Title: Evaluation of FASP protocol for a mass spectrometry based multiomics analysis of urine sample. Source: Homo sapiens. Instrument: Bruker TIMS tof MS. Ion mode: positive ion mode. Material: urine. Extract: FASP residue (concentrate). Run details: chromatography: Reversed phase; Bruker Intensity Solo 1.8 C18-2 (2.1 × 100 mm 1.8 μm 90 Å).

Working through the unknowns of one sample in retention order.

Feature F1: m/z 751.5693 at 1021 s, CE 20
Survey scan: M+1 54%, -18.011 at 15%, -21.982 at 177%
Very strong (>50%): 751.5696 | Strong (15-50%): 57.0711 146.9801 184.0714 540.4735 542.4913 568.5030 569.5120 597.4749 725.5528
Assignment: A weak lead: SM 36:2;O2, C41H81N2O6P, [M+Na]+. This scan alone may not settle the call.
Peak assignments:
m/z 751.5696 precursor
m/z 725.5528 C39H79N2NaO6P+ (C2H2 lost)
m/z 568.5030 C36H67NNaO2+
m/z 542.4913 C36H64NO2+
m/z 540.4735 C34H63NNaO2+

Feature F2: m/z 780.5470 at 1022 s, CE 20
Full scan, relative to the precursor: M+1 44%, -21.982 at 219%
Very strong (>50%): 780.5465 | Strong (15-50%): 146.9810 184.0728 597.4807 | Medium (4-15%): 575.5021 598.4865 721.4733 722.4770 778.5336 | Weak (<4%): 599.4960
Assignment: Tentative composition C42H80NNaO8P+. Likely class: Glycerophospholipids.
Peak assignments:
m/z 780.5465 precursor
m/z 721.4733 C39H71NaO8P+ (C3H9N lost)
m/z 597.4807 C37H66NaO4+
m/z 575.5021 C37H67O4+
m/z 146.9810 C2H5NaO4P+

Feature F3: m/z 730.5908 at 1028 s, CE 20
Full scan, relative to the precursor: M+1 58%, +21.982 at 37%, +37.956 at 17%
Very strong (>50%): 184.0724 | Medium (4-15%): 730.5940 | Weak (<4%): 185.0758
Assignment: Lipid SM 36:2;O2 (C41H81N2O6P, [M+H]+); chains and positions are not fixed. What was isolated is the M+1 isotope of that ion.

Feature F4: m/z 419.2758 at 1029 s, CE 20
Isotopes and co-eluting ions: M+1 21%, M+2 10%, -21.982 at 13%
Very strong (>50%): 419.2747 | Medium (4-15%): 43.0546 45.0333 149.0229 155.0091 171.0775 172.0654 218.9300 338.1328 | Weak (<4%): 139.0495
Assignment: By mass alone: 139.0495 C6H7N2O2+, 45.0333 C2H5O+, 43.0546 C3H7+.

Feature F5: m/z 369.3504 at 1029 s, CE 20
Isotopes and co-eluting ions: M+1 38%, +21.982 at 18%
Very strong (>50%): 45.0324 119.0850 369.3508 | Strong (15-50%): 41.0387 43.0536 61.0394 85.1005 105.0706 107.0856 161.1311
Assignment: By mass alone: 119.0850 C9H11+, 107.0856 C8H11+, 85.1005 C6H13+, 43.0536 C3H7+, 41.0387 C3H5+.

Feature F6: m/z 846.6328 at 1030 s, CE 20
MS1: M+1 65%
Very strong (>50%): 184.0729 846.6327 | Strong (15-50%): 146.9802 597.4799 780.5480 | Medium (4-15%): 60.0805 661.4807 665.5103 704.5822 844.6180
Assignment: Ion C50H89NO7P+, likely [M+H]+ of C50H88NO7P; structure open.
Peak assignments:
m/z 846.6327 precursor
m/z 661.4807 C39H68NO5P+•
m/z 184.0729 C5H15NO4P+
m/z 60.0805 C3H10N+

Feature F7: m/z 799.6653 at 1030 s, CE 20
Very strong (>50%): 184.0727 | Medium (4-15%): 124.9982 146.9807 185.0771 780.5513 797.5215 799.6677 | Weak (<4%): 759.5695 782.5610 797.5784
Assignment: Ion C46H92N2O6P+, likely [M+H]+ of C46H91N2O6P; structure open. Likely class: Sphingolipids. The spectrum may be mixed.
Peak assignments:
m/z 799.6677 precursor
m/z 184.0727 C5H15NO4P+
m/z 124.9982 C4HN2O3+

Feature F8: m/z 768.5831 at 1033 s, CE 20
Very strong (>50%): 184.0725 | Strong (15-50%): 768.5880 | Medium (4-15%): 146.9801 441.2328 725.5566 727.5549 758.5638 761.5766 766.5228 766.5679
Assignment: Probably PC O-36:4, C44H82NO7P, as [M+H]+. This scan alone may not settle the call. The spectrum may be mixed.
Peak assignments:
m/z 768.5880 precursor
m/z 184.0725 C5H15NO4P+

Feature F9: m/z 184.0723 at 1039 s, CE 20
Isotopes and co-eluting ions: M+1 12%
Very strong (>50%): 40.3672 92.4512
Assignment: Composition C5H15NO4P+; not identified further. Possibly formed in the source. Much of the strong signal is not assigned to this ion.

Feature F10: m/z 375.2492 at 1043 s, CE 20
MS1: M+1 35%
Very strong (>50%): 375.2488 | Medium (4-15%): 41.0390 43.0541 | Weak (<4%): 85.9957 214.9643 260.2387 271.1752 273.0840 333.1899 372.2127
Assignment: By mass alone: 43.0541 C3H7+, 41.0390 C3H5+.

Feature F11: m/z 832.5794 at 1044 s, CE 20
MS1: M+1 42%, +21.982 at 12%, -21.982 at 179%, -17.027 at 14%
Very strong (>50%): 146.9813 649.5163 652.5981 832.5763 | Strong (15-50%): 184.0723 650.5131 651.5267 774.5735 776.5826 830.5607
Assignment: A weak lead: PC O-38:5;O, C46H84NO8P, [M+Na]+.
Peak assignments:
m/z 832.5763 precursor
m/z 146.9813 C2H5NaO4P+

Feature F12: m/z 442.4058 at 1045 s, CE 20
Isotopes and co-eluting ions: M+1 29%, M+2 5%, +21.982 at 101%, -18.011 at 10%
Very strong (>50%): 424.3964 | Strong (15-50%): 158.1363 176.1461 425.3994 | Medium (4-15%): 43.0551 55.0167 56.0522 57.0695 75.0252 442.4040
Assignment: Losses from the precursor: H2O to 424.3964. By mass alone: 57.0695 C4H9+.

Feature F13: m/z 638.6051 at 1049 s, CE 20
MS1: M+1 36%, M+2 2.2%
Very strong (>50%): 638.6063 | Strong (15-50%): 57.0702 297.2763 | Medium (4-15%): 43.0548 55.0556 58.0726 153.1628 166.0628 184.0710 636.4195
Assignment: By mass alone: 153.1628 C11H21+, 57.0702 C4H9+.

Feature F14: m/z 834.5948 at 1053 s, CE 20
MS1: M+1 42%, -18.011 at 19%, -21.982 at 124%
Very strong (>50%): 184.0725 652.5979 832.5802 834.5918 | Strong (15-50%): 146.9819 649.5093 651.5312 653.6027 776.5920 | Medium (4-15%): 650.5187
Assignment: Unassigned.

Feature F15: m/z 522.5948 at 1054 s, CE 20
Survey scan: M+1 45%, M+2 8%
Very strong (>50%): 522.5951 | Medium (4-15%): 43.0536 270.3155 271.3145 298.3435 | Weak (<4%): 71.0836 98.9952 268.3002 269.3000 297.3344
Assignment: Tentative composition C36H76N+.

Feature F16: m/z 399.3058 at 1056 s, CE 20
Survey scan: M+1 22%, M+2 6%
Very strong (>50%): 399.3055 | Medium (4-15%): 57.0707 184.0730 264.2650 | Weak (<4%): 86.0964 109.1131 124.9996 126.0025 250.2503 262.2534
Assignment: By mass alone: 86.0964 C5H12N+.

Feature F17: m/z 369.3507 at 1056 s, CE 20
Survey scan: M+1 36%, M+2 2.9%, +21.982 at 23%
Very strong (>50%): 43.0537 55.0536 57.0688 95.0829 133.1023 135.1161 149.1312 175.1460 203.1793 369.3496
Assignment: By mass alone: 135.1161 C10H15+, 55.0536 C4H7+, 43.0537 C3H7+.

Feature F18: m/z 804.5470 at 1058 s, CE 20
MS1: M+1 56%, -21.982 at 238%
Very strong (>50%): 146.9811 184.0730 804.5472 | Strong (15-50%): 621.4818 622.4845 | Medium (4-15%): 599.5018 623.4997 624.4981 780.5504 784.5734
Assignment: Tentative composition C46H79NO8P+. Likely class: Glycerophospholipids.
Peak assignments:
m/z 804.5472 precursor
m/z 624.4981 C40H66NO4+
m/z 621.4818 C34H70O7P+
m/z 599.5018 C39H67O4+
m/z 184.0730 C5H15NO4P+

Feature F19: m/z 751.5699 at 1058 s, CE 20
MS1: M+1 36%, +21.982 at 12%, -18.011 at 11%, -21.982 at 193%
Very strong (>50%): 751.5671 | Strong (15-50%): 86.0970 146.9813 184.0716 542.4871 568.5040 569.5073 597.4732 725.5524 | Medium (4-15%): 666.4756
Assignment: A weak lead: SM 36:2;O2, C41H81N2O6P, [M+Na]+. The call may need more than this one scan.
Peak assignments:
m/z 751.5671 precursor
m/z 725.5524 C39H79N2NaO6P+ (C2H2 lost)
m/z 597.4732 C34H66N2O4P+
m/z 568.5040 C36H67NNaO2+
m/z 542.4871 C34H65NNaO2+
m/z 146.9813 C2H5NaO4P+
m/z 86.0970 C5H12N+

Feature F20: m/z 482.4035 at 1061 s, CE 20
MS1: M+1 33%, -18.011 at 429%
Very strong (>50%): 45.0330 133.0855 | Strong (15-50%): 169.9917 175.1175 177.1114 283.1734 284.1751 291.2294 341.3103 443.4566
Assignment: By mass alone: 133.0855 C6H13O3+, 45.0330 C2H5O+. Possible markers: 133.0855 (polyethylene glycol unit).

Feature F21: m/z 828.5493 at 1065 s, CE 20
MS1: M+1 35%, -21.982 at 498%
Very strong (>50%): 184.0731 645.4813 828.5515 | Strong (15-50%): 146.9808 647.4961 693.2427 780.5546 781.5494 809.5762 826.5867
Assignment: A weak lead: PC 40:9, C48H78NO8P, [M+H]+.

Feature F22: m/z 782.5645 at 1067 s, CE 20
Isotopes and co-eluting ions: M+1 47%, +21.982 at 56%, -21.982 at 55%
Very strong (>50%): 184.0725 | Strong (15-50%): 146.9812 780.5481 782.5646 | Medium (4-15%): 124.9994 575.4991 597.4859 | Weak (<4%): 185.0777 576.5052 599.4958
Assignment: Tentative composition C44H81NO8P+. Likely class: Glycerophospholipids.
Peak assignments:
m/z 782.5646 precursor
m/z 597.4859 C39H65O4+
m/z 575.4991 C37H67O4+
m/z 184.0725 C5H15NO4P+
m/z 124.9994 C2H6O4P+

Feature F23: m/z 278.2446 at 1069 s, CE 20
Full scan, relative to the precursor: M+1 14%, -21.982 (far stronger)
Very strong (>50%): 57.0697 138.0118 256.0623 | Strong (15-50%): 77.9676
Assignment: Tentative composition C16H33NNaO+. This ion alone may not settle the call.

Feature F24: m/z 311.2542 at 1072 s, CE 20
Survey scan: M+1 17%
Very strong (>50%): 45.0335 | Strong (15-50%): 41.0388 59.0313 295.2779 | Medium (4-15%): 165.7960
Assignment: By mass alone: 45.0335 C2H5O+, 41.0388 C3H5+.

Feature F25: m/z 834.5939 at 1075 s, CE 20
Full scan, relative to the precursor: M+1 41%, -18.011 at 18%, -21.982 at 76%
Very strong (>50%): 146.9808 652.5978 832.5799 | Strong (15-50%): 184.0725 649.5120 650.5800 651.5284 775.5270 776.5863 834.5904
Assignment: A weak lead: PC O-38:4;O, C46H86NO8P, [M+Na]+.
Peak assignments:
m/z 834.5904 precursor
m/z 146.9808 C2H5NaO4P+

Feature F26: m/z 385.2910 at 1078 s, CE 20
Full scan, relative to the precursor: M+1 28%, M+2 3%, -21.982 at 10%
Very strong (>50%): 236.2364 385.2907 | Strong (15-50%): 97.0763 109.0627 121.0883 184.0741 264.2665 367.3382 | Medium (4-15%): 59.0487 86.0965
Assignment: By mass alone: 86.0965 C5H12N+, 59.0487 C3H7O+.

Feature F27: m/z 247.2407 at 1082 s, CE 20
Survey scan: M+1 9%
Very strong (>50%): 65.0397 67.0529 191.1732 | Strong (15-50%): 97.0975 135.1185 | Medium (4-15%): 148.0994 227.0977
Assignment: Composition C18H31+; not identified further. Possibly formed in the source.

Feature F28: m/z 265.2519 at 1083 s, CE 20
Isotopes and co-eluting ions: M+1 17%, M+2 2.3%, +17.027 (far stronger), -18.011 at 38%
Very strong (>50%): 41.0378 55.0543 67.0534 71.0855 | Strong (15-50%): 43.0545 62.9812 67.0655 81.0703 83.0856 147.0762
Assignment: Probably FA 18:1, C18H34O2, as [M+H-H2O]+.
Peak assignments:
m/z 83.0856 C6H11+
m/z 81.0703 C6H9+
m/z 71.0855 C5H11+
m/z 67.0534 C5H7+
m/z 55.0543 C4H7+
m/z 43.0545 C3H7+
m/z 41.0378 C3H5+

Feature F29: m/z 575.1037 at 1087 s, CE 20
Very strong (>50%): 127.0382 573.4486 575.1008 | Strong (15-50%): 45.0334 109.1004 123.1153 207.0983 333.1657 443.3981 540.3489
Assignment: By mass alone: 127.0382 C6H7O3+, 109.1004 C8H13+, 45.0334 C2H5O+. The spectrum may be mixed.

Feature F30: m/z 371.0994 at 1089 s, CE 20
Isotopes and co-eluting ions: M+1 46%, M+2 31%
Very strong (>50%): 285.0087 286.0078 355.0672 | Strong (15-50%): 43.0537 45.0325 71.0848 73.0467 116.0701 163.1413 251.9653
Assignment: By mass alone: 116.0701 C5H10NO2+, 71.0848 C5H11+, 43.0537 C3H7+.

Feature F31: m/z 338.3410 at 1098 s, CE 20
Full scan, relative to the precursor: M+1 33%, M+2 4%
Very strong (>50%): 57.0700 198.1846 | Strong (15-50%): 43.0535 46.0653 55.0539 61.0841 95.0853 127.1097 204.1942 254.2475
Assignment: Composition C22H44NO+; not identified further. This scan alone may not settle the call.
Peak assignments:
m/z 254.2475 C16H32NO+ (C6H12 lost)
m/z 198.1846 C12H24NO+
m/z 95.0853 C7H11+
m/z 57.0700 C4H9+
m/z 55.0539 C4H7+
m/z 46.0653 C2H8N+
m/z 43.0535 C3H7+

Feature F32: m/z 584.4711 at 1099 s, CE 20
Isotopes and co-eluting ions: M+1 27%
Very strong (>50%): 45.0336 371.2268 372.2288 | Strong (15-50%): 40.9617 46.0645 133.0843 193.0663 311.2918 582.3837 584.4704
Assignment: By mass alone: 46.0645 C2H8N+, 45.0336 C2H5O+.

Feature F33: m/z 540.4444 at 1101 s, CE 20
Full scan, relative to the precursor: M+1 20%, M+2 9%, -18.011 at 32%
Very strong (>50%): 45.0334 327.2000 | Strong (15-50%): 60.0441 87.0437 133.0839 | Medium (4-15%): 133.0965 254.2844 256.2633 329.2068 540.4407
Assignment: Tentative composition C28H62NO8+.
Peak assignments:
m/z 540.4407 precursor
m/z 327.2000 C14H31O8+
m/z 256.2633 C16H34NO+
m/z 87.0437 C4H7O2+
m/z 45.0334 C2H5O+

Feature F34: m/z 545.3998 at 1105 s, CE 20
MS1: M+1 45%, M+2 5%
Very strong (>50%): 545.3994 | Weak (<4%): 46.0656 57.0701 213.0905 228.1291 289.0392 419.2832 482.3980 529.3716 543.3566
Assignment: By mass alone: 57.0701 C4H9+, 46.0656 C2H8N+.
